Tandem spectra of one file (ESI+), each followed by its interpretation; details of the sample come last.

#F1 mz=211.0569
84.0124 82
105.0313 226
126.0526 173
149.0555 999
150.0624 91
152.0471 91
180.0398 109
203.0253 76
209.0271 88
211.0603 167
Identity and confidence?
Tentative formulas, best first: C4H12N4O4P+ (66% of fragment height). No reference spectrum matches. Retention time: 32 s.

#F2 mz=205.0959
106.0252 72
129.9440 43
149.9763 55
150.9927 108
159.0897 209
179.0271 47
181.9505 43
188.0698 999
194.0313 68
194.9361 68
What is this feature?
Losses from the precursor: NH3 to 188.0698, CH2O2 to 159.0897. Likely formula C11H12N2O2 ([M+H]+, ion C11H13N2O2+). Retention time: 84 s.
Possible structures for C11H12N2O2 [M+H]+ (probability): 2-(1H-indol-3-ylmethylamino)acetic acid, O=C(O)CNCc1c[nH]c2ccccc12, p=7%; Tryptophan, NC(Cc1c[nH]c2ccccc12)C(=O)O, p=4%; something else, p=89%

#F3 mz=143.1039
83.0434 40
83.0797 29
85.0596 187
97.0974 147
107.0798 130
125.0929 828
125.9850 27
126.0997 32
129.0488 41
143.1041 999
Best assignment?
Losses from the precursor: H2O to 125.0929, CH2O2 to 97.0974. Tentative composition C6H16NaO2+. Another ion of the same compound would help confirm this. Retention time: 90 s.

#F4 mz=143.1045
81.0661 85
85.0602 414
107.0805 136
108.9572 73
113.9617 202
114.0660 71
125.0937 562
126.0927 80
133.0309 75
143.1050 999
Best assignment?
Losses from the precursor: H2O to 125.0937. Tentative composition C6H16NaO2+. Another ion of the same compound would help confirm this. Retention time: 90 s.

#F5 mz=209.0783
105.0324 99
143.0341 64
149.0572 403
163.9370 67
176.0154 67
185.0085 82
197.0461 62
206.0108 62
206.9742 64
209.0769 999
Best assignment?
Losses from the precursor: C2H4O2 to 149.0572. Tentative composition C9H14NaO4+. Retention time: 72 s.

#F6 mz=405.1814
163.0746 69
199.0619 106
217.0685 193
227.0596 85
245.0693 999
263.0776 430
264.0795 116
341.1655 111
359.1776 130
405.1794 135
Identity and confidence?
Losses from the precursor: CH2O2 to 359.1776, CH2O2 + H2O to 341.1655. Tentative composition C24H25N2O4+. A better scan would help confirm this. Retention time: 92 s.

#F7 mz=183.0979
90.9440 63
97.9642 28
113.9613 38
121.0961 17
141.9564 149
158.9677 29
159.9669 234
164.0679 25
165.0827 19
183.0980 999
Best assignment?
Reads as inorganic or metal-containing ion. Retention time: 89 s.

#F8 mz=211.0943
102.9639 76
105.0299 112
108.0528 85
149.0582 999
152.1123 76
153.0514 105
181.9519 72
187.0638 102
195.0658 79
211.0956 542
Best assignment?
[M+H]+ of C11H14O4, probably 2-(2-Hydroxyethoxy)ethyl benzoate, O=C(OCCOCCO)c1ccccc1. Class: Benzene and substituted derivatives. A better scan would help confirm this. Retention time: 53 s.
Possible structures for C11H14O4 [M+H]+ (probability): 2-(2-Hydroxyethoxy)ethyl benzoate, O=C(OCCOCCO)c1ccccc1, p=76%; something else, p=24%

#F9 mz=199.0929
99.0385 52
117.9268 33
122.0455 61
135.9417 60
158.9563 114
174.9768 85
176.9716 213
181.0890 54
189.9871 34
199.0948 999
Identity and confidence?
Tentative composition C8H16NaO4+. Another ion of the same compound would help confirm this. Retention time: 66 s.

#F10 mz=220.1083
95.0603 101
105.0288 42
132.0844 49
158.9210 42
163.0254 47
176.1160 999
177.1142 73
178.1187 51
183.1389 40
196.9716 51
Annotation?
Tentative composition C11H14N3O2+. The call may need more than this one scan. Retention time: 44 s.

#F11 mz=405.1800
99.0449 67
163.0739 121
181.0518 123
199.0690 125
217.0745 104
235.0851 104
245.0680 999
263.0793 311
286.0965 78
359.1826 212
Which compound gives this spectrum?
Tentative composition C24H25N2O4+. A better scan would help confirm this. Retention time: 92 s.

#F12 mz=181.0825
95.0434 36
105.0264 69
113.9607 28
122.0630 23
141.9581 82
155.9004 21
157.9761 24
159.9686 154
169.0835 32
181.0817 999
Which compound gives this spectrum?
Reads as inorganic or metal-containing ion. A better scan would help confirm this. Retention time: 105 s.

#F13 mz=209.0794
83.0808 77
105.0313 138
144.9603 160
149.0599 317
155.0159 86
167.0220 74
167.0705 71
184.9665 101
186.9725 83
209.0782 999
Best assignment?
Tentative composition C9H14NaO4+. A better scan would help confirm this. Retention time: 73 s.

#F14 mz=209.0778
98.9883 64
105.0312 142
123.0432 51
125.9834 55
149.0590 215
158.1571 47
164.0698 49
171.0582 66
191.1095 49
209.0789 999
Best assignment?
Tentative composition C9H14NaO4+. A better scan would help confirm this. Retention time: 69 s.

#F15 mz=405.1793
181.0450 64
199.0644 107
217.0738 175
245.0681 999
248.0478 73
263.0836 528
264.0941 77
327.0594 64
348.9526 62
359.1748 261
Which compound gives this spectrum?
Losses from the precursor: CH2O2 to 359.1748. Tentative composition C24H25N2O4+. A better scan would help confirm this. Retention time: 94 s.

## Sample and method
Organism or sample type: Homo sapiens
Mass spectrometer: maXis
Clinical group: healthy
Material: skin
Study: DrugMetabolism
Accession: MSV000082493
